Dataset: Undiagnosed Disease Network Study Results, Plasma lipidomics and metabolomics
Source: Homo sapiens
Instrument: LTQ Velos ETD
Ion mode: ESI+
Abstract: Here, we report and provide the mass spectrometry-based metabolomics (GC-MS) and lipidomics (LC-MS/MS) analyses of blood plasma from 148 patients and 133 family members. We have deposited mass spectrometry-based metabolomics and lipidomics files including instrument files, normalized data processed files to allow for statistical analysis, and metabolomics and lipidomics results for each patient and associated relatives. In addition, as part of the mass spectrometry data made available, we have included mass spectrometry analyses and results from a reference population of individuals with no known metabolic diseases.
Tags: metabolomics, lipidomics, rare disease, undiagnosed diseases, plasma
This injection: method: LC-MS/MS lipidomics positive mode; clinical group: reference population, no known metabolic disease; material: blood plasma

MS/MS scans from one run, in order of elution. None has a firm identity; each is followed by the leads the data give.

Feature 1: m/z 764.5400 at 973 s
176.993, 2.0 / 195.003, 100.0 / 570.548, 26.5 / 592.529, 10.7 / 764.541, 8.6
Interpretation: Best ion formula, uncertain: C40H79NO10P+. A better scan would help confirm this. Some main peaks are unassigned, so the spectrum may be mixed.

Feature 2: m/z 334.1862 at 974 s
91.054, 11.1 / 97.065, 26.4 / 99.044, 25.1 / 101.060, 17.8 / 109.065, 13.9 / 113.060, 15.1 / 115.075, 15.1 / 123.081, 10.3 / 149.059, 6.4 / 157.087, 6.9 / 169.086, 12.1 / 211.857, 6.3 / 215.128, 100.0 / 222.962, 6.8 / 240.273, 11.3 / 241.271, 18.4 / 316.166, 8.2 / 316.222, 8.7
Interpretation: Ranked ion formulas (unconfirmed): C15H28NO7+, score 0.75. Under C15H28NO7+: peaks explained: 215.128 C11H19O4+, 169.086 C9H13O3+, 157.087 C8H13O3+, 149.059 C9H9O2+, 123.081 C8H11O+, 115.075 C6H11O2+, 113.060 C6H9O2+, 109.065 C7H9O+, 101.060 C5H9O2+, 99.044 C5H7O2+, 97.065 C6H9O+, 91.054 C7H7+.

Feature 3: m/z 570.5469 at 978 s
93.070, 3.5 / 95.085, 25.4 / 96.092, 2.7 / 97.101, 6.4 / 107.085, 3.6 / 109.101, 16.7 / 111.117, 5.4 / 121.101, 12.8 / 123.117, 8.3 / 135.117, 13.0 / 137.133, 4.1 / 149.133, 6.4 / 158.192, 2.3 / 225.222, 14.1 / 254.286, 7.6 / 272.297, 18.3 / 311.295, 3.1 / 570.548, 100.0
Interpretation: Low-mass fragments fit 149.133 C11H17+, 137.133 C10H17+, 135.117 C10H15+, 123.117 C9H15+, 121.101 C9H13+, 111.117 C8H15+, 109.101 C8H13+, 107.085 C8H11+, 97.101 C7H13+, 95.085 C7H11+, 93.070 C7H9+.

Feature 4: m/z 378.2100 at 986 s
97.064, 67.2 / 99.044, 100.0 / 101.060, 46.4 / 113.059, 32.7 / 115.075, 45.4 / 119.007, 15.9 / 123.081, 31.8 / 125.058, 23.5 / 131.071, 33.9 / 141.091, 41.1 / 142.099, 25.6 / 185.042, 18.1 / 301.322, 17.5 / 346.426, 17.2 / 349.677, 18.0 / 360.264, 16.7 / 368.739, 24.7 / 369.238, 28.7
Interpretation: Low-mass fragments fit 141.091 C8H13O2+, 131.071 C6H11O3+, 123.081 C8H11O+, 101.060 C5H9O2+. Ranked ion formulas (unconfirmed): C21H32NO3S+, score 0.23; C15H33NNaO8+, score 0.10.

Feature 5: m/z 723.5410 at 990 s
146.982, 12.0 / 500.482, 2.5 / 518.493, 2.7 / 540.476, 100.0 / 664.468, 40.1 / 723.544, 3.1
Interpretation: Tentatively the lipid SM 34:2;O2 (C39H77N2O6P, [M+Na]+). Confidence 0.55.
Peak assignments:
146.982 C2H5NaO4P+
664.468 C36H68NNaO6P+ (loss of C3H9N)
723.544 C39H77N2NaO6P+ precursor

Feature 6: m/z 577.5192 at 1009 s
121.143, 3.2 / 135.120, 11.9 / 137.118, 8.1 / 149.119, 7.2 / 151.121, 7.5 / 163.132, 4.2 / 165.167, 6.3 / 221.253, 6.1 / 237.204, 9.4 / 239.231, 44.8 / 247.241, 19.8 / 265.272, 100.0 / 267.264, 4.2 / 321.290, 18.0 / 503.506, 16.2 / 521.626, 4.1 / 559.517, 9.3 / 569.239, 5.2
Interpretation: Best ion formula, uncertain: C37H69O4+.

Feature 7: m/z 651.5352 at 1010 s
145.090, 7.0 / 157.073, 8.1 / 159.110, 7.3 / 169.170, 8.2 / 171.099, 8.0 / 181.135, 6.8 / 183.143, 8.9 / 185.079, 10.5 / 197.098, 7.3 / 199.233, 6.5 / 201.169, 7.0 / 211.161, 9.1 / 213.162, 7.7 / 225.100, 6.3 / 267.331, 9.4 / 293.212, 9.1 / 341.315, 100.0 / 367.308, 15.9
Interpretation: Ion formula C43H71O4+; adduct and structure open. A better scan would help confirm this. Some main peaks are unassigned, so the spectrum may be mixed.

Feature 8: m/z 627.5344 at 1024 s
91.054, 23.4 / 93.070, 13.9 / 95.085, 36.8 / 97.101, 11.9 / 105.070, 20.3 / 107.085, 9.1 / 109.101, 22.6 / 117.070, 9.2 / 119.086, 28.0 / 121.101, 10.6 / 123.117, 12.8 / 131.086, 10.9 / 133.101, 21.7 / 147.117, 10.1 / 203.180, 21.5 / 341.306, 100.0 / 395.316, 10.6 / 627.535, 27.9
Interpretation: Best ion formula, uncertain: C41H71O4+.
Peak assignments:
91.054 C7H7+
93.070 C7H9+
95.085 C7H11+
97.101 C7H13+
105.070 C8H9+
107.085 C8H11+
109.101 C8H13+
117.070 C9H9+
119.086 C9H11+
121.101 C9H13+
123.117 C9H15+
131.086 C10H11+
133.101 C10H13+
147.117 C11H15+
203.180 C15H23+
341.306 C21H41O3+
395.316 C24H43O4+
627.535 C41H71O4+ precursor

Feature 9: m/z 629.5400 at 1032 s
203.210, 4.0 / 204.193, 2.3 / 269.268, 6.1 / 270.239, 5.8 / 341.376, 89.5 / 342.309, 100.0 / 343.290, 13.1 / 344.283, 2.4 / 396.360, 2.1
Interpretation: Best ion formula, uncertain: C41H71O4+. What was isolated is the M+2 isotope of that ion.

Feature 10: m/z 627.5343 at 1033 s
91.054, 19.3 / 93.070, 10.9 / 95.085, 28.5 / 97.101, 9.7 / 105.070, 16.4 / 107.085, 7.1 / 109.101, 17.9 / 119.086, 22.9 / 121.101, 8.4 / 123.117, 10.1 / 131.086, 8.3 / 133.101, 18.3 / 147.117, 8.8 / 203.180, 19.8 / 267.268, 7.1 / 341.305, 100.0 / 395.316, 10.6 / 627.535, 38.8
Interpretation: Best ion formula, uncertain: C41H71O4+.
Peak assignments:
91.054 C7H7+
93.070 C7H9+
95.085 C7H11+
97.101 C7H13+
105.070 C8H9+
107.085 C8H11+
109.101 C8H13+
119.086 C9H11+
121.101 C9H13+
123.117 C9H15+
131.086 C10H11+
133.101 C10H13+
147.117 C11H15+
203.180 C15H23+
267.268 C18H35O+
341.305 C21H41O3+
395.316 C24H43O4+
627.535 C41H71O4+ precursor

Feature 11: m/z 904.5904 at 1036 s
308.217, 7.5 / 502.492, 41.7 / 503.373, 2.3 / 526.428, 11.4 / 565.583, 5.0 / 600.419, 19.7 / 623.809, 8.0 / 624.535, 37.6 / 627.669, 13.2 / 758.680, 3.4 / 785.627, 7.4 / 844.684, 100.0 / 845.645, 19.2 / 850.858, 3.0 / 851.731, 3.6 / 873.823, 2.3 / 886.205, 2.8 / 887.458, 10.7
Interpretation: Best ion formula, uncertain: C47H87NO13P+. A better scan would help confirm this. Some main peaks are unassigned, so the spectrum may be mixed.

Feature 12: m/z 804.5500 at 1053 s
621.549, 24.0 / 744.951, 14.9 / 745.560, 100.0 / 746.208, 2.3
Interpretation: Best ion formula, uncertain: C44H80NNaO8P+.

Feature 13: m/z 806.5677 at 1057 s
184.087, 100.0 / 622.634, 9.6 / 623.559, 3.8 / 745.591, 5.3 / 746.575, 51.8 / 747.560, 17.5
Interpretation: Ion C46H81NO8P+, likely [M+H]+ of C46H80NO8P; structure open. A better scan would help confirm this. Confidence 0.82.
Peak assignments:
747.560 C44H78NO6P+•

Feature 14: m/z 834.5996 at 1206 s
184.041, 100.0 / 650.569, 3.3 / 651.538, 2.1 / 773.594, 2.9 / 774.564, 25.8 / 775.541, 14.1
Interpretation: Best ion formula, uncertain: C48H85NO8P+. A better scan would help confirm this. Some main peaks are unassigned, so the spectrum may be mixed.

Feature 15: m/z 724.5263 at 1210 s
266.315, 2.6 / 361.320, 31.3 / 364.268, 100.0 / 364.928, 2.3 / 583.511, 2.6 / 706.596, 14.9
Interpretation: Best ion formula, uncertain: C41H75NO7P+. A better scan would help confirm this.

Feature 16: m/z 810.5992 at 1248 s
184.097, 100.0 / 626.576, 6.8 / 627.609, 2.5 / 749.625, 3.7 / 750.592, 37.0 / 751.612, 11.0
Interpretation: Tentatively the lipid PC O-38:5;O (C46H85NO8P, [M]+). Confidence 0.56.
Peak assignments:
184.097 C9H14NO3+
750.592 C45H83O6P+•

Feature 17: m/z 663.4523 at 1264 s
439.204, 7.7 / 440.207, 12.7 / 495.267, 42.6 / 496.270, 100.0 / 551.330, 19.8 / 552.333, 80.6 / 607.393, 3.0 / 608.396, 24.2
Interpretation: Likely Tris(2,4-di-tert-butylphenyl)phosphate, CC(C)(C)c1ccc(OP(=O)(Oc2ccc(C(C)(C)C)cc2C(C)(C)C)Oc2ccc(C(C)(C)C)cc2C(C)(C)C)c(C(C)(C)C)c1 (C42H63O4P, [M+H]+).

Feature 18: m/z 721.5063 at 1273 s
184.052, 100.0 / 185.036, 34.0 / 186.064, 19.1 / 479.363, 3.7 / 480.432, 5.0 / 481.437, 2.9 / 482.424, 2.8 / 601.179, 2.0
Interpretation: Best ion formula, uncertain: C38H73O12+. A better scan would help confirm this. Confidence 0.59.
Peak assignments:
184.052 C12H8O2+•

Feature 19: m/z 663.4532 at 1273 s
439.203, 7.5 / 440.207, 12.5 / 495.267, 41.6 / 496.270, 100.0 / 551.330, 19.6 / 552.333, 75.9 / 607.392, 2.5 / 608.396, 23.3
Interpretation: Likely Tris(2,4-di-tert-butylphenyl)phosphate, CC(C)(C)c1ccc(OP(=O)(Oc2ccc(C(C)(C)C)cc2C(C)(C)C)Oc2ccc(C(C)(C)C)cc2C(C)(C)C)c(C(C)(C)C)c1 (C42H63O4P, [M+H]+).

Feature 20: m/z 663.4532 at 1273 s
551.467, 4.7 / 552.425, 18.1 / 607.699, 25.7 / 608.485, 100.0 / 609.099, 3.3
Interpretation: Ion formula C42H64O4P+; adduct and structure open. A better scan would help confirm this.

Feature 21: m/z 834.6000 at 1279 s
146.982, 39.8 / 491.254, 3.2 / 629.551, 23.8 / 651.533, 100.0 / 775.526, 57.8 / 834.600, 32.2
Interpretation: Best ion formula, uncertain: C46H86NNaO8P+. Confidence 0.59.
Peak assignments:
146.982 C2H5NaO4P+
629.551 C41H73O4+
775.526 C43H77NaO8P+ (loss of C3H9N)
834.600 C46H86NNaO8P+ precursor

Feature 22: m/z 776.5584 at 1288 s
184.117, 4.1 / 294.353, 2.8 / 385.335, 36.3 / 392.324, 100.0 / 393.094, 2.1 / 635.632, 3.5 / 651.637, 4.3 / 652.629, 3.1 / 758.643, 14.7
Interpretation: Best ion formula, uncertain: C45H79NO7P+. A better scan would help confirm this.

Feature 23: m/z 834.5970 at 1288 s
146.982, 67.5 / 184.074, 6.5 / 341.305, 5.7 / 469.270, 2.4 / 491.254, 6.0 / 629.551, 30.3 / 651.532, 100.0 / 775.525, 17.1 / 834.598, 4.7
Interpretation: Best ion formula, uncertain: C46H86NNaO8P+. Likely class: Glycerophospholipids. Confidence 0.59.
Peak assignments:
146.982 C2H5NaO4P+
341.305 C21H41O3+
491.254 C25H41NaO6P+
775.525 C43H77NaO8P+ (loss of C3H9N)
834.598 C46H86NNaO8P+ precursor

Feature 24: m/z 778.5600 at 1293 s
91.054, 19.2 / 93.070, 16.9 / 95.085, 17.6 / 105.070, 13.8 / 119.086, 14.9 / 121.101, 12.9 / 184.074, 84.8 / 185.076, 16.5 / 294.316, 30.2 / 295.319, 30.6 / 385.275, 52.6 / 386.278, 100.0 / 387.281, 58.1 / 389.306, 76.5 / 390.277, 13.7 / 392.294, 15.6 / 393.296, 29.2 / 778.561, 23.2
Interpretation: Low-mass fragments fit 121.101 C9H13+, 119.086 C9H11+, 105.070 C8H9+, 95.085 C7H11+, 93.070 C7H9+, 91.054 C7H7+. Commonly read as 91.054 (benzyl or tropylium), though other structures fit.

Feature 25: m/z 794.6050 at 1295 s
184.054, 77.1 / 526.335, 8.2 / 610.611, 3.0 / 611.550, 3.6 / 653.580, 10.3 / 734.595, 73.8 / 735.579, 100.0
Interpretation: Best ion formula, uncertain: C46H85NO7P+. A better scan would help confirm this. Some main peaks are unassigned, so the spectrum may be mixed.
